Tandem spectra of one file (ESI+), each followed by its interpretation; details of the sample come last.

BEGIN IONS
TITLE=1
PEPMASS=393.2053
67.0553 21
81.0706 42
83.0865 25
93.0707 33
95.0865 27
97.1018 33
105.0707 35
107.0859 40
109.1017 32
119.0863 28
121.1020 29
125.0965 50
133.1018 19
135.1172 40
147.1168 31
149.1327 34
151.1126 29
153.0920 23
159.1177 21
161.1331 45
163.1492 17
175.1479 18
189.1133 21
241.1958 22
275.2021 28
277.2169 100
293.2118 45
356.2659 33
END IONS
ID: Low-mass fragments fit 163.1492 C12H19+, 161.1331 C12H17+, 159.1177 C12H15+, 151.1126 C10H15O+, 149.1327 C11H17+, 147.1168 C11H15+, 135.1172 C10H15+, 133.1018 C10H13+, 121.1020 C9H13+, 119.0863 C9H11+, 109.1017 C8H13+, 107.0859 C8H11+, 105.0707 C8H9+, 97.1018 C7H13+, 95.0865 C7H11+, 93.0707 C7H9+, 83.0865 C6H11+, 81.0706 C6H9+, 67.0553 C5H7+. Eluted at 1076 s.

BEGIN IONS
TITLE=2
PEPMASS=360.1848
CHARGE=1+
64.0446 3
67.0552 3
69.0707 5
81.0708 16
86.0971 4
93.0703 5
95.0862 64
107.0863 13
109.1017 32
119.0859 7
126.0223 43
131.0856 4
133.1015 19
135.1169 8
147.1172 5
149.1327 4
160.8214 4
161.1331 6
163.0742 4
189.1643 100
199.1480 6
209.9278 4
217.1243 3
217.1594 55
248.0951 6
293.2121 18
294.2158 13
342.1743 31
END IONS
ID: C17H30NO5S+; most likely C17H29NO5S as [M+H]+. No structure assigned. (p = 0.74). Eluted at 1077 s.
Peak assignments: 69.0707 = C5H9+; 81.0708 = C6H9+; 93.0703 = C7H9+; 95.0862 = C7H11+; 107.0863 = C8H11+; 109.1017 = C8H13+; 119.0859 = C9H11+; 126.0223 = C2H8NO3S+; 133.1015 = C10H13+; 135.1169 = C10H15+; 147.1172 = C11H15+; 161.1331 = C12H17+; 189.1643 = C14H21+; 217.1594 = C15H21O+; 248.0951 = C10H18NO4S+; 342.1743 = C17H28NO4S+ (loss of H2O)

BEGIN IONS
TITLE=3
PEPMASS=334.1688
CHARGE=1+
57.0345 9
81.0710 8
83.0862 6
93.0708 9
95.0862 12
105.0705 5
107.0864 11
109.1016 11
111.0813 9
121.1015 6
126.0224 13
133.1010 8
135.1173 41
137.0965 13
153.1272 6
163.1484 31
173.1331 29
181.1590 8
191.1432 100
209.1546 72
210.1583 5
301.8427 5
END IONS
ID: C15H28NO5S+; most likely C15H27NO5S as [M+H]+. No structure assigned. (p = 0.74). Eluted at 1079 s.
Peak assignments: 57.0345 = C3H5O+; 81.0710 = C6H9+; 83.0862 = C6H11+; 93.0708 = C7H9+; 95.0862 = C7H11+; 105.0705 = C8H9+; 107.0864 = C8H11+; 109.1016 = C8H13+; 111.0813 = C7H11O+; 121.1015 = C9H13+; 126.0224 = C2H8NO3S+; 133.1010 = C10H13+; 135.1173 = C10H15+; 137.0965 = C9H13O+; 153.1272 = C10H17O+; 163.1484 = C12H19+; 173.1331 = C13H17+; 181.1590 = C12H21O+; 191.1432 = C13H19O+; 209.1546 = C13H21O2+

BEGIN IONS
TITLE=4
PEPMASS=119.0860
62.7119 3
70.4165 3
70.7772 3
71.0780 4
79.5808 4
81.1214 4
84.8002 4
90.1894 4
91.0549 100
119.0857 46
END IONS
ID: Ion formula C9H11+; adduct and structure open. A better scan would help confirm this. (p = 0.95). Eluted at 1079 s.
Peak assignments: 91.0549 = C7H7+ (loss of C2H4); 119.0857 = C9H11+ precursor

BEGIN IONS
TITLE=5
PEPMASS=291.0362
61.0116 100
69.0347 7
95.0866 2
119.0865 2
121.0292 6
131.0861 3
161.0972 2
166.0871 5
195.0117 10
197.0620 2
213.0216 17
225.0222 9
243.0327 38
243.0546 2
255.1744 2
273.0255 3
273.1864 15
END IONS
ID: Precursor loses CH4S to 243.0327. Candidate ion formulas, none certain: C11H15O5S2+, score 0.79. If right, neutral C11H14O5S2, [M+H]+. Under C11H15O5S2+: peaks explained: 243.0327 C10H11O5S+, 225.0222 C10H9O4S+, 213.0216 C9H9O4S+, 195.0117 C9H7O3S+, 121.0292 C7H5O2+, 69.0347 C4H5O+, 61.0116 C2H5S+. Eluted at 1081 s.

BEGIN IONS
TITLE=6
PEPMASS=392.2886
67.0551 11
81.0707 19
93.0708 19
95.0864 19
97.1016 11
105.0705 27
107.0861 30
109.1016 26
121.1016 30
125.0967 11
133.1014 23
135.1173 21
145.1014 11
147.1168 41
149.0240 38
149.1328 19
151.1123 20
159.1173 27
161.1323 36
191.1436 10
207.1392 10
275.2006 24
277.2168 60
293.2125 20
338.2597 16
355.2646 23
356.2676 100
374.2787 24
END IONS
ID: C24H39O4+; most likely C24H38O4 as [M+H]+. No structure assigned. What was isolated is the M+1 isotope of that ion. (p = 0.71). Eluted at 1081 s.

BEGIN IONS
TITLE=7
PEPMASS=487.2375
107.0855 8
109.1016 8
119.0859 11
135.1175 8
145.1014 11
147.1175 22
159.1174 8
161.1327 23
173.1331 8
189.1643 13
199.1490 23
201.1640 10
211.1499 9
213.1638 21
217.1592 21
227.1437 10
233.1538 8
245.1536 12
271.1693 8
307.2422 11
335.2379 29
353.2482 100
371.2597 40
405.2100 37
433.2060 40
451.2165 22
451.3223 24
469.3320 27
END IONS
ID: Tentative composition C24H39O8S+. (p = 0.59). Eluted at 1084 s.
Peak assignments: 107.0855 = C8H11+; 109.1016 = C8H13+; 119.0859 = C9H11+; 135.1175 = C10H15+; 145.1014 = C11H13+; 147.1175 = C11H15+; 159.1174 = C12H15+; 161.1327 = C12H17+; 173.1331 = C13H17+; 189.1643 = C14H21+; 199.1490 = C15H19+; 201.1640 = C15H21+; 211.1499 = C16H19+; 213.1638 = C16H21+; 217.1592 = C15H21O+; 227.1437 = C16H19O+; 233.1538 = C15H21O2+; 245.1536 = C16H21O2+; 271.1693 = C18H23O2+; 307.2422 = C23H31+; 405.2100 = C23H33O4S+ (loss of CH6O4); 433.2060 = C24H33O5S+ (loss of 3 H2O); 451.2165 = C24H35O6S+ (loss of 2 H2O)

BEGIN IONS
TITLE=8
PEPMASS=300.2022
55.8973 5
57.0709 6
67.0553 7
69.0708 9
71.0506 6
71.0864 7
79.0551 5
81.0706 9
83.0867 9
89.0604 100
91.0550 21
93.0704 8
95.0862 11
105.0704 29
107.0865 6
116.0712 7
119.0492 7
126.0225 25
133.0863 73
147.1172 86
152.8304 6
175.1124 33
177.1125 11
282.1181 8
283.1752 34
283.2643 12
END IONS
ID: [M+NH4]+ of C12H26O7, probably Hexaethylene glycol, OCCOCCOCCOCCOCCOCCO. A better scan would help confirm this. (p = 0.84). Eluted at 1086 s.
Peak assignments: 57.0709 = C4H9+; 67.0553 = C5H7+; 69.0708 = C5H9+; 71.0864 = C5H11+; 79.0551 = C6H7+; 81.0706 = C6H9+; 83.0867 = C6H11+; 89.0604 = C4H9O2+ from *CCOCCO; 91.0550 = C7H7+; 93.0704 = C7H9+; 95.0862 = C7H11+; 105.0704 = C8H9+; 107.0865 = C8H11+; 119.0492 = C8H7O+; 133.0863 = C6H13O3+ from *CCOCCOCCO; 147.1172 = C11H15+; 283.1752 = C12H27O7+ (loss of NH3)
Ranked candidates for C12H26O7 [M+NH4]+: Hexaethylene glycol, OCCOCCOCCOCCOCCOCCO 84%; not listed 16%

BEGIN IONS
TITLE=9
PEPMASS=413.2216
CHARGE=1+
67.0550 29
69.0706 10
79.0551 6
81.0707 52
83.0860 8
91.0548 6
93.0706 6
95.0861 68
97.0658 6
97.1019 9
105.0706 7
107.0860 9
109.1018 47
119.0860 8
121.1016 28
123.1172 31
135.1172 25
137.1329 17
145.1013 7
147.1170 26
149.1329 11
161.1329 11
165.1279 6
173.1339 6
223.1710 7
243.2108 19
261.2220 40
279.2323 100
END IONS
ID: Low-mass fragments fit 173.1339 C13H17+, 161.1329 C12H17+, 149.1329 C11H17+, 147.1170 C11H15+, 145.1013 C11H13+, 137.1329 C10H17+, 135.1172 C10H15+, 123.1172 C9H15+, 121.1016 C9H13+, 119.0860 C9H11+, 109.1018 C8H13+, 107.0860 C8H11+, 105.0706 C8H9+, 97.1019 C7H13+, 97.0658 C6H9O+, 95.0861 C7H11+, 93.0706 C7H9+, 91.0548 C7H7+, 83.0860 C6H11+, 81.0707 C6H9+, 79.0551 C6H7+, 69.0706 C5H9+, 67.0550 C5H7+. Eluted at 1087 s.

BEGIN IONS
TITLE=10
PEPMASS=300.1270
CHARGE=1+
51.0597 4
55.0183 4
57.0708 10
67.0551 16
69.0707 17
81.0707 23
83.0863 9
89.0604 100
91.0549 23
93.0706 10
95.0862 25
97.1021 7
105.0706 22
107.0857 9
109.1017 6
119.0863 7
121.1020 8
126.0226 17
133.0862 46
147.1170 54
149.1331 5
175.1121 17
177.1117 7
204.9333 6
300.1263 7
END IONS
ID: Candidate ion formulas, none certain: C14H22NO4S+, score 0.85. If right, neutral C14H21NO4S, [M+H]+. Under C14H22NO4S+: main product ions: 175.1121 C12H15O+, 149.1331 C11H17+, 147.1170 C11H15+, 126.0226 C2H8NO3S+, 121.1020 C9H13+, 119.0863 C9H11+, 109.1017 C8H13+, 107.0857 C8H11+, 105.0706 C8H9+, 97.1021 C7H13+, 95.0862 C7H11+, 93.0706 C7H9+, 91.0549 C7H7+, 83.0863 C6H11+, 81.0707 C6H9+, 69.0707 C5H9+, 67.0551 C5H7+, 57.0708 C4H9+, 55.0183 C3H3O+. Eluted at 1087 s.

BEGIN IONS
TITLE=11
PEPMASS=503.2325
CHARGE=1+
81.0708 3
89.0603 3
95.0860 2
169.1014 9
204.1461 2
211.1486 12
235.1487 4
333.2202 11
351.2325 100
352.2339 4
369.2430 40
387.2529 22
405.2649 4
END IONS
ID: Low-mass fragments fit 169.1014 C13H13+. Candidate ion formulas, none certain: C25H35N4O5S+, score 0.10. Eluted at 1087 s.

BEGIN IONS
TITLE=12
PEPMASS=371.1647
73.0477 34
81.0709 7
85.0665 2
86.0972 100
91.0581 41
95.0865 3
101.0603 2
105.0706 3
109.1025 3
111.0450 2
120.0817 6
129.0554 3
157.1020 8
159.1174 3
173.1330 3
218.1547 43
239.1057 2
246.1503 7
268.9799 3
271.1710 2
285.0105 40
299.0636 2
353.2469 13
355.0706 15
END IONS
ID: Reads as iron adduct ion (FeC16H31N2O4+). (p = 0.86). Eluted at 1088 s.

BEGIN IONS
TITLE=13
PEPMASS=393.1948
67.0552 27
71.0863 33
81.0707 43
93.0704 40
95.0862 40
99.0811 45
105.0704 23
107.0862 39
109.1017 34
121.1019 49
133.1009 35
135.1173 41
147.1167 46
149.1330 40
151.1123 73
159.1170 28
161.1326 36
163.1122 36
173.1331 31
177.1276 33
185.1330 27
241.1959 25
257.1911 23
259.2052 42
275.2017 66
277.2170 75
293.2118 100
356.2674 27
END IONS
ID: Low-mass fragments fit 173.1331 C13H17+, 161.1326 C12H17+, 159.1170 C12H15+, 149.1330 C11H17+, 147.1167 C11H15+, 135.1173 C10H15+, 121.1019 C9H13+, 109.1017 C8H13+, 107.0862 C8H11+, 105.0704 C8H9+, 99.0811 C6H11O+, 95.0862 C7H11+, 93.0704 C7H9+, 81.0707 C6H9+, 71.0863 C5H11+, 67.0552 C5H7+. Eluted at 1088 s.

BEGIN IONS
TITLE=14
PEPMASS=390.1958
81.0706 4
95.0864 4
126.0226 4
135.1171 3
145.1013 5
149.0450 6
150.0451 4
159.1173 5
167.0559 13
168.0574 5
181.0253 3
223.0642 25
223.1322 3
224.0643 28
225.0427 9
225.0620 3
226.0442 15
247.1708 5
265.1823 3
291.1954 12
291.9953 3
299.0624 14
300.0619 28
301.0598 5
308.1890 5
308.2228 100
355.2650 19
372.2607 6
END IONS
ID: Low-mass fragments fit 159.1173 C12H15+, 145.1013 C11H13+. Eluted at 1090 s.

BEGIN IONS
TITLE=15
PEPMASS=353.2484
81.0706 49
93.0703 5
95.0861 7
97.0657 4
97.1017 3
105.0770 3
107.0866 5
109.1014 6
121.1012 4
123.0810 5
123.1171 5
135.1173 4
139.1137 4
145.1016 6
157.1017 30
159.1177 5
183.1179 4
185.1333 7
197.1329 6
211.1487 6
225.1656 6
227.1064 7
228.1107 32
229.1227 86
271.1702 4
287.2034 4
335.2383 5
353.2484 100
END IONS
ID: C24H33O2+; most likely C24H36O4 as [M+H-2H2O]+. No structure assigned. (p = 0.84). Eluted at 1091 s.
Peak assignments: 81.0706 = C6H9+; 93.0703 = C7H9+; 95.0861 = C7H11+; 97.0657 = C6H9O+; 107.0866 = C8H11+; 109.1014 = C8H13+; 121.1012 = C9H13+; 123.0810 = C8H11O+; 123.1171 = C9H15+; 135.1173 = C10H15+; 145.1016 = C11H13+; 157.1017 = C12H13+; 159.1177 = C12H15+; 183.1179 = C14H15+; 185.1333 = C14H17+; 197.1329 = C15H17+; 211.1487 = C16H19+; 225.1656 = C17H21+; 229.1227 = C15H17O2+; 271.1702 = C18H23O2+ (loss of C6H10); 335.2383 = C24H31O+ (loss of H2O); 353.2484 = C24H33O2+ precursor

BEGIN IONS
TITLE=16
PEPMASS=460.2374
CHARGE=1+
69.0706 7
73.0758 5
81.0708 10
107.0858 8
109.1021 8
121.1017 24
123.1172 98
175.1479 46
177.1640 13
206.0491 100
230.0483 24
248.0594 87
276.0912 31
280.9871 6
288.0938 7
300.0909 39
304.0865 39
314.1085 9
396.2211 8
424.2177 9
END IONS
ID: Low-mass fragments fit 123.1172 C9H15+, 121.1017 C9H13+, 109.1021 C8H13+, 107.0858 C8H11+, 81.0708 C6H9+, 73.0758 C3H9N2+, 69.0706 C5H9+. Eluted at 1092 s.

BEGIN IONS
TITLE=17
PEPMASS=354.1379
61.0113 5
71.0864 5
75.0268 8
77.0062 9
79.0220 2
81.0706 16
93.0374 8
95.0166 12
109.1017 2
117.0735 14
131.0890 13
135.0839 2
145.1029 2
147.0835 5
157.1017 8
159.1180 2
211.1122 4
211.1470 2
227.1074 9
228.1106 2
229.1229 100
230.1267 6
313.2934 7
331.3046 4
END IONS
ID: Candidate ion formulas, none certain: C17H24NO5S+, score 0.77. If right, neutral C17H23NO5S, [M+H]+. Under C17H24NO5S+: assigned ions: 229.1229 C15H17O2+, 227.1074 C15H15O2+, 211.1122 C15H15O+, 157.1017 C12H13+, 131.0890 C7H15S+, 117.0735 C6H13S+, 95.0166 C2H7O2S+, 93.0374 C3H9OS+, 81.0706 C6H9+, 77.0062 C2H5OS+, 75.0268 C3H7S+, 71.0864 C5H11+, 61.0113 C2H5S+. Eluted at 1092 s.

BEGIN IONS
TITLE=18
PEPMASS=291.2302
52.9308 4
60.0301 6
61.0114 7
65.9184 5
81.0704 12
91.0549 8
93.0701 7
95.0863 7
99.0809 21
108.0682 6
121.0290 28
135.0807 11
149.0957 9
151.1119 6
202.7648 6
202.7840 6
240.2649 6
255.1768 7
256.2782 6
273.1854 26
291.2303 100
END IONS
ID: Ion formula C17H32NaO2+; adduct and structure open. Another ion of the same compound would help confirm this. Eluted at 1092 s.

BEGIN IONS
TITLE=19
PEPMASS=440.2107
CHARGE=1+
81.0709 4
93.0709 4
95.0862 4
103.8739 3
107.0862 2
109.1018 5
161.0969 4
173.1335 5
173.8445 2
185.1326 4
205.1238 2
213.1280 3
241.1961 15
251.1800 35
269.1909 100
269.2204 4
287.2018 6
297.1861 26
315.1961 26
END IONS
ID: Tentative composition C22H34NO6S+. Likely class: Prenol lipids. (p = 0.75). Eluted at 1094 s.
Peak assignments: 95.0862 = C7H11+; 109.1018 = C8H13+; 173.1335 = C13H17+; 241.1961 = C18H25+; 251.1800 = C19H23+; 269.1909 = C19H25O+; 287.2018 = C19H27O2+; 297.1861 = C20H25O2+; 315.1961 = C20H27O3+

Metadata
Sample origin: Mus musculus
Instrument: Q-Exactive
Study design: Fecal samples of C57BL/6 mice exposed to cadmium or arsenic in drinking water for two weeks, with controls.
Medium: drinking water
Time: 2 weeks exposure
Strain: C57BL/6
Method: nanoLC Q-Exactive positive DDA
Material: feces
Dataset: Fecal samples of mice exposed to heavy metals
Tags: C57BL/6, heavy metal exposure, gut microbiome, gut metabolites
